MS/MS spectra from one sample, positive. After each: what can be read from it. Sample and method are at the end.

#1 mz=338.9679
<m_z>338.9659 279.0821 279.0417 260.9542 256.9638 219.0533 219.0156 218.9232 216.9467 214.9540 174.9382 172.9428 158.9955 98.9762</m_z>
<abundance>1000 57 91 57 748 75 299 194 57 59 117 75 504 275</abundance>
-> Reads as inorganic or metal-containing ion. A better scan would help confirm this. Estimated probability 0.74. Retention time: 18.0 min.

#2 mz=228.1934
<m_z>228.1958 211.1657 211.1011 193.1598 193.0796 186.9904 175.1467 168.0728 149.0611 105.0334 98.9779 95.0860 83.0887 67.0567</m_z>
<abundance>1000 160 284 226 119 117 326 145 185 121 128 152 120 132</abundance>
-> Ion formula probably C13H26NO2+. Retention time: 18.4 min.

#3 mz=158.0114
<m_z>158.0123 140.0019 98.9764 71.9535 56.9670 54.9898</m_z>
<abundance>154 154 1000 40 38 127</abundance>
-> Reads as inorganic or metal-containing ion. Estimated probability 0.80. Retention time: 18.2 min.

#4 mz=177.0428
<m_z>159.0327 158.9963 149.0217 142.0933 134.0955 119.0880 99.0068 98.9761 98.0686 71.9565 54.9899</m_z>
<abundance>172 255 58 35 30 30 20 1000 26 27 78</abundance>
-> Reads as metal adduct ion. Estimated probability 0.84. Retention time: 18.2 min.

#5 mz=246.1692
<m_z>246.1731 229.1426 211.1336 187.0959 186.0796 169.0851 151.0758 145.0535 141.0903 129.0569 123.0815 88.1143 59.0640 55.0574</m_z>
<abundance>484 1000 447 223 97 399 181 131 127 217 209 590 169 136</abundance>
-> Precursor loses H2O + NH3 to 211.1336, C3H9N to 187.0959. No confident formula. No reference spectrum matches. Retention time: 18.0 min.

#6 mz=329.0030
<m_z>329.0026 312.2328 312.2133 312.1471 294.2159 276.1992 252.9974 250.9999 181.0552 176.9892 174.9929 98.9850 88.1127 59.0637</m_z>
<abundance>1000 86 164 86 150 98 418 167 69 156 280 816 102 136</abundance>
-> By mass alone: 88.1127 C5H14N+. No confident formula. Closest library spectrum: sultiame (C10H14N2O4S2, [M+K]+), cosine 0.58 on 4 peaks; too weak to name it. Retention time: 18.1 min.

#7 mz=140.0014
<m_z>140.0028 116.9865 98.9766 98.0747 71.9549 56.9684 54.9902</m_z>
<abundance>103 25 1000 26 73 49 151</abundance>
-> Reads as inorganic or metal-containing ion. Estimated probability 0.80. Retention time: 18.1 min.

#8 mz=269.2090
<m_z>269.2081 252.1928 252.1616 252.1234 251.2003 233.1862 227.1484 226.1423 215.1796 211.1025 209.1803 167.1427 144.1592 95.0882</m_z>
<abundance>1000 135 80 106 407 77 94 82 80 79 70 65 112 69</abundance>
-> Precursor loses H2O to 251.2003, 3 H2O to 215.1796. No confident formula. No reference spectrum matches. Retention time: 18.1 min.

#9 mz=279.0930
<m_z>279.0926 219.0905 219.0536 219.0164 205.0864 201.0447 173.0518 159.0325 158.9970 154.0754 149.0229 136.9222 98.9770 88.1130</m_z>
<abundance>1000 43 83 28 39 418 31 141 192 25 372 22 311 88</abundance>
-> Ion formula C18H16OP+; adduct and structure open. Retention time: 17.9 min.

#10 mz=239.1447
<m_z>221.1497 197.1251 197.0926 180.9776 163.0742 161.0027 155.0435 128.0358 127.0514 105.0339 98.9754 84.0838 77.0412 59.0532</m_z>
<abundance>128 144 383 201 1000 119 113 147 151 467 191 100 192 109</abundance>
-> No confident formula. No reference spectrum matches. Retention time: 18.3 min.

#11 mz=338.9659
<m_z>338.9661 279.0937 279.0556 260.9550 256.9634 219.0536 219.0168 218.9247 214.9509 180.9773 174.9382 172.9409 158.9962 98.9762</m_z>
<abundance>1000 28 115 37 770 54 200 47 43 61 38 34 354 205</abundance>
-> Reads as inorganic or metal-containing ion. Estimated probability 0.80. Retention time: 18.4 min.

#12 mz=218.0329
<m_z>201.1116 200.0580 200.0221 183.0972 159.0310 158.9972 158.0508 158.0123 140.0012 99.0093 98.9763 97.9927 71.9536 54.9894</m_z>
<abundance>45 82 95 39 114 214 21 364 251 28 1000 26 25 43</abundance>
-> Probably not a sample metabolite as such: calcium adduct ion, CaC6H12NO5+. Estimated probability 0.62. Retention time: 18.1 min.

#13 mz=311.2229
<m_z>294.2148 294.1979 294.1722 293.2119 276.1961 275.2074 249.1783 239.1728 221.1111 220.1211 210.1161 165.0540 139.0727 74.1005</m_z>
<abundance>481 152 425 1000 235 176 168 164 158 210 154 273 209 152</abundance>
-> Precursor loses NH3 to 294.1979. No confident formula. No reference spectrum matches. Retention time: 17.9 min.

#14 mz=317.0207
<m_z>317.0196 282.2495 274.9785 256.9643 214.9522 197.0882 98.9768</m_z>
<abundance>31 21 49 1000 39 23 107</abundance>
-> Reads as inorganic or metal-containing ion. Estimated probability 0.80. Retention time: 18.4 min.

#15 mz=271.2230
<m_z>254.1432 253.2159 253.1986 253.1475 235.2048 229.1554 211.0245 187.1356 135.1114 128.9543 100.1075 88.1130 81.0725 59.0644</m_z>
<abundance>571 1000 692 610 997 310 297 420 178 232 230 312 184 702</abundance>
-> Precursor loses 2 H2O to 235.2048. By mass alone: 88.1130 C5H14N+. No confident formula. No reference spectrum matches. Retention time: 17.9 min.

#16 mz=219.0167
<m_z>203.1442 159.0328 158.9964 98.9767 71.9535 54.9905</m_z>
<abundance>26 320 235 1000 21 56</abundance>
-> Reads as metal adduct ion. Estimated probability 0.66. Retention time: 18.1 min.

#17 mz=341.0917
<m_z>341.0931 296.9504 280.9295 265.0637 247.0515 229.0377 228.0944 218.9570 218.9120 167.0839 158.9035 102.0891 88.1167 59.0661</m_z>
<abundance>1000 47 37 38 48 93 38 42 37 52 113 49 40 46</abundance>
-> Ion formula probably C19H18O4P+. Retention time: 18.0 min.

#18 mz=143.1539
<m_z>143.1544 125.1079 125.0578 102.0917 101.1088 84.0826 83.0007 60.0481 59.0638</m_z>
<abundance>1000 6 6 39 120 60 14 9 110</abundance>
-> Ion formula probably C8H19N2+. The call may need more than this one scan. Retention time: 18.3 min.

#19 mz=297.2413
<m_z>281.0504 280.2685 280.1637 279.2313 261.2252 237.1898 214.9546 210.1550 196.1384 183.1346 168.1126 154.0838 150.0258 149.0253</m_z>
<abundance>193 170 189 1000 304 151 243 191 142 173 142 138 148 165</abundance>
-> Precursor loses H2O to 279.2313. No confident formula. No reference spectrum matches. Retention time: 18.3 min.

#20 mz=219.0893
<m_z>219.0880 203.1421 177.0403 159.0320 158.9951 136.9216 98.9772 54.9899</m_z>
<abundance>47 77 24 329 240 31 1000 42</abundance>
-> Reads as metal adduct ion. Estimated probability 0.71. Retention time: 18.0 min.

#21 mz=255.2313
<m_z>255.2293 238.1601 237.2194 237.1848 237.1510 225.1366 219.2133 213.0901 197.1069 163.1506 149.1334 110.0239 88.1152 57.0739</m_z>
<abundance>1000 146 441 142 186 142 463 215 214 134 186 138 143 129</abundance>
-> No confident formula. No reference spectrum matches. Retention time: 18.2 min.

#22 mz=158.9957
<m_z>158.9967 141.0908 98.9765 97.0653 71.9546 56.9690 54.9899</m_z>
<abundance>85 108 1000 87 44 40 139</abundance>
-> Reads as inorganic or metal-containing ion. Estimated probability 0.80. Retention time: 18.3 min.

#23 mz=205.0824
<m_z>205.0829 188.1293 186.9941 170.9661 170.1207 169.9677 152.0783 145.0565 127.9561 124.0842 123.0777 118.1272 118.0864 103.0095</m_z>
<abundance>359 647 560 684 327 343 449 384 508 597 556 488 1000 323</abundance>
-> By mass alone: 118.0864 C5H12NO2+. No confident formula. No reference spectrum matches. Retention time: 17.9 min.

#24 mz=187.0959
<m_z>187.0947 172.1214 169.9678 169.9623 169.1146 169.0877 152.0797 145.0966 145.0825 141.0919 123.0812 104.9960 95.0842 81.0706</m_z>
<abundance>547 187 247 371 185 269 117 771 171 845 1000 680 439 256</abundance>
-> Ion formula C9H15O4+; adduct and structure open. A better scan would help confirm this. Retention time: 18.1 min.

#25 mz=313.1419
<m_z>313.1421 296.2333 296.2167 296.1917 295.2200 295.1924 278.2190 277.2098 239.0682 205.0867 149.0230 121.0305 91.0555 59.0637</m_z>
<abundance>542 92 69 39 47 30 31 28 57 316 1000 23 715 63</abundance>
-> Ion formula probably C19H21O4+. The call may need more than this one scan. Estimated probability 0.60. Retention time: 18.4 min.
Annotated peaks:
- 91.0555: C7H7+
- 149.0230: C8H5O3+
- 205.0867: C12H13O3+
- 313.1421: precursor
Chance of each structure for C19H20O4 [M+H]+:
- Benzyl butyl phthalate, CCCCOC(=O)c1ccccc1C(=O)OCc1ccccc1, p=48%
- none of these, p=52%

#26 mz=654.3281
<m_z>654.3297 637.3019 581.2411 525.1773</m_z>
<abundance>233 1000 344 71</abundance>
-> [M+NH4]+ of C33H50O8P2; best candidate, uncertain: CC(C)(C)c1ccc(OP2(=O)OCC3(CO2)COP(=O)(Oc2ccc(C(C)(C)C)cc2C(C)(C)C)OC3)c(C(C)(C)C)c1. A better scan would help confirm this. Estimated probability 0.57. Retention time: 18.1 min.
Annotated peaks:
- 525.1773: C25H35O8P2+
- 581.2411: C29H43O8P2+
- 637.3019: C33H51O8P2+
- 654.3297: precursor
Chance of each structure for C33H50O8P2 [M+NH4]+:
- CC(C)(C)c1ccc(OP2(=O)OCC3(CO2)COP(=O)(Oc2ccc(C(C)(C)C)cc2C(C)(C)C)OC3)c(C(C)(C)C)c1, p=57%
- none of these, p=43%

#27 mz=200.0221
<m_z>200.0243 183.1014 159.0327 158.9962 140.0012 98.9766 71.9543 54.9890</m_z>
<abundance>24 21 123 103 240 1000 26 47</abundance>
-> Probably not a sample metabolite as such: calcium adduct ion, CaC6H10NO4+. Estimated probability 0.80. Retention time: 17.9 min.

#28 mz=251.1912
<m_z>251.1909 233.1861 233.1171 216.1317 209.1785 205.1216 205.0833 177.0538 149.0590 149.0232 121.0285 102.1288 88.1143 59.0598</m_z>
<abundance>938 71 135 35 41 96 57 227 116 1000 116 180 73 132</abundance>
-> By mass alone: 102.1288 C6H16N+, 59.0598 C2H7N2+. No confident formula. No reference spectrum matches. Retention time: 17.9 min.

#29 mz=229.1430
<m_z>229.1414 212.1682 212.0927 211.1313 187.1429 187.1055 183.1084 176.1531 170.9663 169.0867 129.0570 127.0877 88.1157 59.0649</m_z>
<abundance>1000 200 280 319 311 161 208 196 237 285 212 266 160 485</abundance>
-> No confident formula. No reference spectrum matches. Retention time: 18.0 min.

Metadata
Sample: run type: pooled QC
Study: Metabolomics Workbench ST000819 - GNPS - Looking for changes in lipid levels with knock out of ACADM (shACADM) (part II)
